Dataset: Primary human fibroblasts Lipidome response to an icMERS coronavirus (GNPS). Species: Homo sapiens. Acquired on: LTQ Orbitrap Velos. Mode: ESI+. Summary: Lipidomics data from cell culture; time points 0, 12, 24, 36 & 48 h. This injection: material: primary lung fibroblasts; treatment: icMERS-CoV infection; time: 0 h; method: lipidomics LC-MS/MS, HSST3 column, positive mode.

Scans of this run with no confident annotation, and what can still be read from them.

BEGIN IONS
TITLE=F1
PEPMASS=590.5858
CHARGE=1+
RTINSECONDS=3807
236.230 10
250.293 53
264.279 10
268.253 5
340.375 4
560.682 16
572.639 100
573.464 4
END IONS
Ion formula C39H76NO2+; adduct and structure open. This scan alone may not settle the call. Some main peaks are unassigned, so the spectrum may be mixed.

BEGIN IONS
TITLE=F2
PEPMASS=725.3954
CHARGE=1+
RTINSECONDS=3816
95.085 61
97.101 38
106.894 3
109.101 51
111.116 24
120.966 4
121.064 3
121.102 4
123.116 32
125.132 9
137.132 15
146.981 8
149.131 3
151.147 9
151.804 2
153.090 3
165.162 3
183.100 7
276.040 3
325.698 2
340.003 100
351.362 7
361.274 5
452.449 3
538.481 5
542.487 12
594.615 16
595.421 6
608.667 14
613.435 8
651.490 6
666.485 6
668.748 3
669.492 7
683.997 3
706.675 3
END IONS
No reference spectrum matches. Formula: undetermined. Small ions: 137.132 C10H17+, 125.132 C9H17+, 123.116 C9H15+, 111.116 C8H15+, 109.101 C8H13+, 97.101 C7H13+, 95.085 C7H11+.

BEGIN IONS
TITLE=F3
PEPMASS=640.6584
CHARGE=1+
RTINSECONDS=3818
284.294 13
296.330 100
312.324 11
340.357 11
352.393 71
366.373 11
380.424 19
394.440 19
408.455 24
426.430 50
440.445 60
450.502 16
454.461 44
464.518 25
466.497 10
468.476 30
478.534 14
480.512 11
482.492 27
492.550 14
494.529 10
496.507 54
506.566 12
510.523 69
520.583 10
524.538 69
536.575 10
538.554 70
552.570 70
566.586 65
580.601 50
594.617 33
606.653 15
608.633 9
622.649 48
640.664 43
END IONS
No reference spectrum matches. Ranked ion formulas (unconfirmed): C41H86NO3+ (100% of fragment height). If right, neutral C41H85NO3, [M+H]+. Assuming C41H86NO3+: main product ions: 622.649 C41H84NO2+, 608.633 C40H82NO2+, 594.617 C39H80NO2+, 580.601 C38H78NO2+, 566.586 C37H76NO2+, 552.570 C36H74NO2+, 538.554 C35H72NO2+, 536.575 C36H74NO+, 524.538 C34H70NO2+, 520.583 C36H74N+, 510.523 C33H68NO2+, 506.566 C35H72N+, 496.507 C32H66NO2+, 494.529 C33H68NO+, 492.550 C34H70N+, 482.492 C31H64NO2+, 480.512 C32H66NO+, 478.534 C33H68N+, 468.476 C30H62NO2+, 466.497 C31H64NO+, 464.518 C32H66N+, 454.461 C29H60NO2+, 450.502 C31H64N+, 440.445 C28H58NO2+, 426.430 C27H56NO2+, 408.455 C28H58N+, 394.440 C27H56N+, 380.424 C26H54N+, 352.393 C24H50N+, 340.357 C22H46NO+, 312.324 C20H42NO+, 296.330 C20H42N+, 284.294 C18H38NO+. Losses from the precursor: H2O to 622.649, C2H6O to 594.617.

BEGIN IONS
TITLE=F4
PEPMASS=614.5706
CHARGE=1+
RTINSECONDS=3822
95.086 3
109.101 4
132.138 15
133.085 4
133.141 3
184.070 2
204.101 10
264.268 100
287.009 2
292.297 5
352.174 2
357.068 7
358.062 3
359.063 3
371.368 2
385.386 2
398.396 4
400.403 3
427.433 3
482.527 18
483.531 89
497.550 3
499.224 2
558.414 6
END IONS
Tentative composition C37H76NO5+. This scan alone may not settle the call.
Peaks:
109.101: C8H13+
264.268: C18H34N+
292.297: C20H38N+
482.527: C32H68NO+

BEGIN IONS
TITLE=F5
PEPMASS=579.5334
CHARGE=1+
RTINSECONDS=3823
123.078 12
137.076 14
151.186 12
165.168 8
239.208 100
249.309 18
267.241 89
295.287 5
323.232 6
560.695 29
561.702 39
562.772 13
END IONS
Ion formula C37H71O4+; adduct and structure open. This scan alone may not settle the call.

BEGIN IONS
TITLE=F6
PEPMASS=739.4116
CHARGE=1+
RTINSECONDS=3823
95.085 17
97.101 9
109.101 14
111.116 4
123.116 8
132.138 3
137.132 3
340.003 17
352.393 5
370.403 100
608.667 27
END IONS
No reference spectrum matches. Formula: undetermined. Small ions: 123.116 C9H15+, 109.101 C8H13+, 97.101 C7H13+, 95.085 C7H11+.

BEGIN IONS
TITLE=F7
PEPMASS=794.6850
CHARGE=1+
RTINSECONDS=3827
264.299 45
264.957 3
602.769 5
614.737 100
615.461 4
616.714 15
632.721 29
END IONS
Ion formula C48H92NO7+; adduct and structure open. This scan alone may not settle the call. Some main peaks are unassigned, so the spectrum may be mixed.

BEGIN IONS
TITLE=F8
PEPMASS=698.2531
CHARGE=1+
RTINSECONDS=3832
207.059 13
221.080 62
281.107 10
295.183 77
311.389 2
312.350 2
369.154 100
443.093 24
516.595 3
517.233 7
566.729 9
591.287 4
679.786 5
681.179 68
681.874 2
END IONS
Reads as siloxane background ion. This scan alone may not settle the call.

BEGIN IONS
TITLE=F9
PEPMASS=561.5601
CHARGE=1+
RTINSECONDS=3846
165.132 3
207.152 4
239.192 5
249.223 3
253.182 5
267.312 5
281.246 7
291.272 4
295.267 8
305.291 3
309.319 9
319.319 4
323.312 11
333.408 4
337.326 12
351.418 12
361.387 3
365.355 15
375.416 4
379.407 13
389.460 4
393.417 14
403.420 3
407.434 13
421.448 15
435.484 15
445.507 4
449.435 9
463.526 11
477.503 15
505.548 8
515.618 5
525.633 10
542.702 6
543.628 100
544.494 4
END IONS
Tentative composition C38H73O2+. This scan alone may not settle the call. Some main peaks are unassigned, so the spectrum may be mixed.

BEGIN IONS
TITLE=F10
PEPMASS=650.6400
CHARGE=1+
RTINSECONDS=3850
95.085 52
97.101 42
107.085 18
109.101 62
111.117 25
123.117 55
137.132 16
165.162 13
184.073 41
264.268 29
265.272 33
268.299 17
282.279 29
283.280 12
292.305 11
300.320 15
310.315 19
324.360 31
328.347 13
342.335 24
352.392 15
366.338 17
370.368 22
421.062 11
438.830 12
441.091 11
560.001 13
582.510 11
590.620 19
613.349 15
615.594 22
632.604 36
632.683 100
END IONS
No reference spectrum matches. Formula: undetermined. Losses from the precursor: C2H4O2 to 590.620. Small ions: 123.117 C9H15+, 111.117 C8H15+, 109.101 C8H13+, 107.085 C8H11+, 97.101 C7H13+, 95.085 C7H11+.

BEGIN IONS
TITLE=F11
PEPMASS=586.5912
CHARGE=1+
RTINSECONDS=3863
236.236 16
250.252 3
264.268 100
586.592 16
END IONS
Ion C40H76NO+, likely [M+H-2H2O]+ of C40H79NO3; structure open.
Peaks:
236.236: C16H30N+
264.268: C18H34N+
586.592: C40H76NO+ (precursor)

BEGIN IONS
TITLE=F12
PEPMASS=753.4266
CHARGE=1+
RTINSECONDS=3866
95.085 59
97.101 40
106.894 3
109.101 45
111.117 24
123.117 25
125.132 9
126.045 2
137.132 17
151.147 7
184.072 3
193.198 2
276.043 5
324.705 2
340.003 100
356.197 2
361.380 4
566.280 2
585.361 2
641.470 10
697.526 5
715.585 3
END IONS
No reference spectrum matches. Formula: undetermined. Small ions: 125.132 C9H17+, 123.117 C9H15+, 111.117 C8H15+, 109.101 C8H13+, 97.101 C7H13+, 95.085 C7H11+.

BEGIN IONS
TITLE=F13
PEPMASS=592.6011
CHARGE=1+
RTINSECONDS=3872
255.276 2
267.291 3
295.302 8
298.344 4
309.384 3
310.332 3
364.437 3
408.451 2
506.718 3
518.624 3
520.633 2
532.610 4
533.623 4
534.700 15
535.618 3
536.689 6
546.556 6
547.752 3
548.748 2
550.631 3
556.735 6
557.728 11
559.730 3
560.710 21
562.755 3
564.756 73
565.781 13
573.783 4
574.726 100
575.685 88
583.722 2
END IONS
Ion formula C39H78NO2+; adduct and structure open. This scan alone may not settle the call.

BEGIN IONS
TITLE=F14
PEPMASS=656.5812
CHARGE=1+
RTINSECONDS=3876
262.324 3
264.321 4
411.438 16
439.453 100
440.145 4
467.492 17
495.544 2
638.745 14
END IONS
Tentative composition C39H78NO6+.
Peaks:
439.453: C29H59O2+

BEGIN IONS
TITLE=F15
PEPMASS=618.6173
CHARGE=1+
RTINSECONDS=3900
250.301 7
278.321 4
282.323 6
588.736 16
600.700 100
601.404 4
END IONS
Ion formula C41H80NO2+; adduct and structure open. This scan alone may not settle the call. Some main peaks are unassigned, so the spectrum may be mixed.

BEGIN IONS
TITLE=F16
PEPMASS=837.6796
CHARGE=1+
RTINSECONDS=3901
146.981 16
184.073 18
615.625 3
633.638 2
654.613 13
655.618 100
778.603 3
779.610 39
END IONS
Ion formula C47H95N2NaO6P+; adduct and structure open.
Peaks:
146.981: C2H5NaO4P+
